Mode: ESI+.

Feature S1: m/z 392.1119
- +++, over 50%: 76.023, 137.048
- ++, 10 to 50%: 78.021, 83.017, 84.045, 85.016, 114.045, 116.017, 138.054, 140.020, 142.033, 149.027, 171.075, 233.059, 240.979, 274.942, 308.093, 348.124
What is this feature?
Mass differences fit CO2 to 348.124. Low-mass fragments fit 84.045 C4H6NO+. Candidate ion formulas, none certain: C14H22N3O8S+, score 0.18. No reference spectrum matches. Retention 45 s.

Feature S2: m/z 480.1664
- +++, over 50%: 76.024, 81.036, 84.047, 84.082 [C5H10N+]
- ++, 10 to 50%: 85.043, 86.099, 91.055 [C7H7+], 95.054, 110.073, 116.017 [C4H6NOS+], 130.052, 131.047, 142.035 [C2H8NO6+], 162.025, 177.037 [C10H9OS+], 178.036 [C5H8NO6+], 308.094, 478.154
What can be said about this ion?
Ion C18H30N3O10S+, likely [M+H]+ of C18H29N3O10S; structure open. Class: Carboxylic acids and derivatives. Confidence 0.86. Retention 141 s.

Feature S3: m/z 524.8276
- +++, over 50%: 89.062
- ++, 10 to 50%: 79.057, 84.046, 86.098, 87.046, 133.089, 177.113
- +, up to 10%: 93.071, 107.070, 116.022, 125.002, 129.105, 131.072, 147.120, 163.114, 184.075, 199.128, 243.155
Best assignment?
Low-mass fragments fit 107.070 C4H11O3+, 93.071 C7H9+, 84.046 C4H6NO+. No confident formula. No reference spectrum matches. Retention 154 s.

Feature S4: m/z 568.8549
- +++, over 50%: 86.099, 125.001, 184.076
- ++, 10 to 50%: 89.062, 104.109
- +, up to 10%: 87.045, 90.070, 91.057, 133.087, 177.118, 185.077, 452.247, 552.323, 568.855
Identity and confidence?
Low-mass fragments fit 104.109 C5H14NO+, 87.045 C4H7O2+. No confident formula. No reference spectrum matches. Retention 156 s.

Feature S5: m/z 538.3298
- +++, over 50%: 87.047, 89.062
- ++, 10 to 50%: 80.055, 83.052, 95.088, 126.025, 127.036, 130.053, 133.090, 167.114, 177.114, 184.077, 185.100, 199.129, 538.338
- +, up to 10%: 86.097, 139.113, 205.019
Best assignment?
Low-mass fragments fit 139.113 C9H15O+, 86.097 C5H12N+. No confident formula. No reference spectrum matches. Retention 155 s.

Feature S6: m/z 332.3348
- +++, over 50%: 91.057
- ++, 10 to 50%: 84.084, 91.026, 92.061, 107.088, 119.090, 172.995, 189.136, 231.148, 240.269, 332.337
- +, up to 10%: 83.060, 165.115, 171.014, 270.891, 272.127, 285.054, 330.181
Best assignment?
The ion is C23H42N+. This scan alone may not settle the call. Some main peaks are unassigned, so the spectrum may be mixed. Retention 247 s.

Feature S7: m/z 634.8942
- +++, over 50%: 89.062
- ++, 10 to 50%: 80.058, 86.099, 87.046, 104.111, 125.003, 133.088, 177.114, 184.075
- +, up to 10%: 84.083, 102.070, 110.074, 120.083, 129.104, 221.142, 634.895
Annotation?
Low-mass fragments fit 129.104 C6H13N2O+, 87.046 C4H7O2+. No confident formula. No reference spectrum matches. Retention 156 s.

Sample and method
Acquired on: maXis
Study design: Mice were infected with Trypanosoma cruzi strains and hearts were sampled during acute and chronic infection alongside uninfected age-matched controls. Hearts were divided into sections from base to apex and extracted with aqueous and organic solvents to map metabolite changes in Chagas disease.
Run details: run type: pooled QC
Dataset: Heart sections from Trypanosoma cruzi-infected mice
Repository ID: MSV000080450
